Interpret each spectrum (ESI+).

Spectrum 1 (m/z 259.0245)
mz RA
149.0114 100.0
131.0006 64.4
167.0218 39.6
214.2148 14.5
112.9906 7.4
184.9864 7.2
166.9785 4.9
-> Reads as metal adduct ion. Estimated probability 0.82. RT = 277 s

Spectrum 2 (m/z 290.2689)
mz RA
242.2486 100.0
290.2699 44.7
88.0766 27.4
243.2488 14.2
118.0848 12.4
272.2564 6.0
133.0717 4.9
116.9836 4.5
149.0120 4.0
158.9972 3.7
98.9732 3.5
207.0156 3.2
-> Ion formula probably C16H36NO3+. RT = 319 s

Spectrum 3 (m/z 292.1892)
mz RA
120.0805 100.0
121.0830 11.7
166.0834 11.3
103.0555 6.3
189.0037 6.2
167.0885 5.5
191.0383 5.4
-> Ion C17H26NO3+, likely [M+H]+ of C17H25NO3; structure open. This scan alone may not settle the call. Estimated probability 0.79. RT = 338 s.
Ranked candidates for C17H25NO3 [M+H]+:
  Phe-C8:0, CCCCCCCC(=O)NC(Cc1ccccc1)C(=O)O, p=30%
  2-[(3-ethyl-4-methylpentanoyl)amino]-3-phenylpropanoic acid, CCC(CC(=O)NC(Cc1ccccc1)C(=O)O)C(C)C, p=3%
  something else, p=67%
Peak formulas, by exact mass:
  120.0805 C8H10N+

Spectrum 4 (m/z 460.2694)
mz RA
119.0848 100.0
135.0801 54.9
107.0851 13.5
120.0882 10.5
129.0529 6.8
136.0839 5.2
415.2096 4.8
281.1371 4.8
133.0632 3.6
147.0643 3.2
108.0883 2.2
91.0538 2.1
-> Fragments with one fitting formula: 135.0801 C9H11O+, 119.0848 C9H11+, 107.0851 C8H11+. Formula: undetermined. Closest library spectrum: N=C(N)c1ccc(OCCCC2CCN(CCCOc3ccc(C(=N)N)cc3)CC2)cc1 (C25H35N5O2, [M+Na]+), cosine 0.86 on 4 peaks; too weak to name it. RT = 349 s

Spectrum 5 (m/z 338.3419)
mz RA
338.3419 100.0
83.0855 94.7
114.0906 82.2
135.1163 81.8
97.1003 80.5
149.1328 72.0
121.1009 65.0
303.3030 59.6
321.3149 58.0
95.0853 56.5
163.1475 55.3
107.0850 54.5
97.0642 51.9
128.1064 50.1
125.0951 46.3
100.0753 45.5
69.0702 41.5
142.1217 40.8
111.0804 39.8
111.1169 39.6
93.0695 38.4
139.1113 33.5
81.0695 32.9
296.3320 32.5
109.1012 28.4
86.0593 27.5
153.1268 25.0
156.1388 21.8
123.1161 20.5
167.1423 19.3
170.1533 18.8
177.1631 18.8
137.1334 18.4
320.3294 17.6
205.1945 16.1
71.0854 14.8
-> Ion C22H44NO+, likely [M+H]+ of C22H43NO; structure open. Likely class: Fatty Acyls. Estimated probability 0.96. RT = 554 s.
Peak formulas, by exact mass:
  69.0702 C5H9+
  71.0854 C5H11+
  81.0695 C6H9+
  83.0855 C6H11+
  86.0593 C4H8NO+
  93.0695 C7H9+
  95.0853 C7H11+
  97.0642 C6H9O+
  97.1003 C7H13+
  100.0753 C5H10NO+
  107.0850 C8H11+
  109.1012 C8H13+
  111.0804 C7H11O+
  111.1169 C8H15+
  114.0906 C6H12NO+
  121.1009 C9H13+
  123.1161 C9H15+
  125.0951 C8H13O+
  128.1064 C7H14NO+
  135.1163 C10H15+
  139.1113 C9H15O+
  142.1217 C8H16NO+
  149.1328 C11H17+
  153.1268 C10H17O+
  163.1475 C12H19+
  167.1423 C11H19O+
  170.1533 C10H20NO+
  177.1631 C13H21+
  303.3030 C22H39+ (loss of H2O + NH3)
  320.3294 C22H42N+ (loss of H2O)
  321.3149 C22H41O+ (loss of NH3)
  338.3419 C22H44NO+ precursor

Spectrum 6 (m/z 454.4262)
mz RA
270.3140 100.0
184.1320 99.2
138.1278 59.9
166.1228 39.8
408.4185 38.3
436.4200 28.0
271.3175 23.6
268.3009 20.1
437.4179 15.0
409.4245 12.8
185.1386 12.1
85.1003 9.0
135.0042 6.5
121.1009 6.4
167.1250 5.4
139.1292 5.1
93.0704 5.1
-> Tentatively 10-(octadecylamino)-10-oxodecanoic acid, CCCCCCCCCCCCCCCCCCNC(=O)CCCCCCCCC(=O)O or a related isomer (C28H55NO3, [M+H]+). Likely class: Fatty Acyls. Estimated probability 0.69. RT = 554 s.
Ranked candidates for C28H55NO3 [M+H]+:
  10-(octadecylamino)-10-oxodecanoic acid, CCCCCCCCCCCCCCCCCCNC(=O)CCCCCCCCC(=O)O, p=69%
  something else, p=31%
Peak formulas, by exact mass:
  85.1003 C6H13+
  93.0704 C7H9+
  121.1009 C9H13+
  138.1278 C9H16N+
  166.1228 C10H16NO+
  184.1320 C10H18NO2+
  270.3140 C18H40N+
  408.4185 C27H54NO+ (loss of CH2O2)

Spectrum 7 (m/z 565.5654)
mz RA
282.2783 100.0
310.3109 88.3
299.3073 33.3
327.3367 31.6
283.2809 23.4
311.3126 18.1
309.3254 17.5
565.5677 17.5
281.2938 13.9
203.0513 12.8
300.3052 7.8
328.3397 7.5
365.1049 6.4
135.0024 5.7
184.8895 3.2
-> [M+H]+ of C36H72N2O2; probably N-[2-(hexadecanoylamino)ethyl]octadecanamide, CCCCCCCCCCCCCCCCCC(=O)NCCNC(=O)CCCCCCCCCCCCCCC or a near isomer. RT = 590 s

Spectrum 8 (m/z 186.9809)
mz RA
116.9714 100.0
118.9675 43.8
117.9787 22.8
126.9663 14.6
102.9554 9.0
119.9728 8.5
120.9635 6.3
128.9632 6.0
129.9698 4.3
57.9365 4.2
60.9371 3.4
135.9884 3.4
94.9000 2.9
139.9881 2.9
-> Reads as inorganic or metal-containing ion. Estimated probability 0.80. RT = 619 s

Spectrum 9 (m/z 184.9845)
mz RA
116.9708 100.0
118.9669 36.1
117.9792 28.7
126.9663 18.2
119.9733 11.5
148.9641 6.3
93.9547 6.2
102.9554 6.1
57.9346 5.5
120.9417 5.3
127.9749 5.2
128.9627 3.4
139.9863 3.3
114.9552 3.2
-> Reads as inorganic or metal-containing ion. Estimated probability 0.80. RT = 620 s

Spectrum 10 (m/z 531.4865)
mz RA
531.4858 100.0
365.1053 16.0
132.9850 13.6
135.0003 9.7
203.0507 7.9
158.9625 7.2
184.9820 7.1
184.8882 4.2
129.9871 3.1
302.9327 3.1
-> Composition C32H64N2NaO2+; not identified further. Another ion of the same compound would help confirm this. RT = 641 s

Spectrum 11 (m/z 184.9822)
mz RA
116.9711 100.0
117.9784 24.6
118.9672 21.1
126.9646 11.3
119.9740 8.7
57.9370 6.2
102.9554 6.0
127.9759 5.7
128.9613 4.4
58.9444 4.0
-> Reads as inorganic or metal-containing ion. Estimated probability 0.80. RT = 652 s

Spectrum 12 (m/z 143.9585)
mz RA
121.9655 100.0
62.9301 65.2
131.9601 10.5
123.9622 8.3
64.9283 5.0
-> Reads as inorganic or metal-containing ion. Estimated probability 0.80. RT = 659 s

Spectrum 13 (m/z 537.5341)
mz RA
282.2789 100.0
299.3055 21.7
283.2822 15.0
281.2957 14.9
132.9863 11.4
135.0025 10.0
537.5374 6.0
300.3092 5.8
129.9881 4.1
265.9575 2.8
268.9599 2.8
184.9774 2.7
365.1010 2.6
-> Tentatively N-[2-(hexadecanoylamino)ethyl]hexadecanamide, CCCCCCCCCCCCCCCC(=O)NCCNC(=O)CCCCCCCCCCCCCCC or a related isomer (C34H68N2O2, [M+H]+). Likely class: Fatty Acyls. This scan alone may not settle the call. Estimated probability 0.59. RT = 688 s.
Ranked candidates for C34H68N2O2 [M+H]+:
  N-[2-(hexadecanoylamino)ethyl]hexadecanamide, CCCCCCCCCCCCCCCC(=O)NCCNC(=O)CCCCCCCCCCCCCCC, p=59%
  something else, p=41%
Peak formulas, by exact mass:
  282.2789 C18H36NO+
  299.3055 C18H39N2O+
  537.5374 C34H69N2O2+ precursor

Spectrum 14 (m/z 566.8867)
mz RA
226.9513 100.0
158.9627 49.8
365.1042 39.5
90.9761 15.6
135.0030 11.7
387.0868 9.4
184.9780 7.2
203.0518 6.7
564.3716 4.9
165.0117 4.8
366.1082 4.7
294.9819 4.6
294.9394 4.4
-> Reads as inorganic or metal-containing ion. This scan alone may not settle the call. Estimated probability 0.78. RT = 726 s

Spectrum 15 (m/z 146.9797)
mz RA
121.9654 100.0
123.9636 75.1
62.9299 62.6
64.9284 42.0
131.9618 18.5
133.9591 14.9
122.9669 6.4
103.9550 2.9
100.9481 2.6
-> Reads as inorganic or metal-containing ion. Estimated probability 0.80. RT = 729 s

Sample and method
Organism or sample type: Malus domestica
Mass spectrometer: maXis
Study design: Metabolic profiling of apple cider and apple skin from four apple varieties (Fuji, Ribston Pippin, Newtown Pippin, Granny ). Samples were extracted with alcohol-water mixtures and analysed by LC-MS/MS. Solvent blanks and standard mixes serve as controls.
Sample metadata: strain: Ribston Pippin; material: apple cider
Accession: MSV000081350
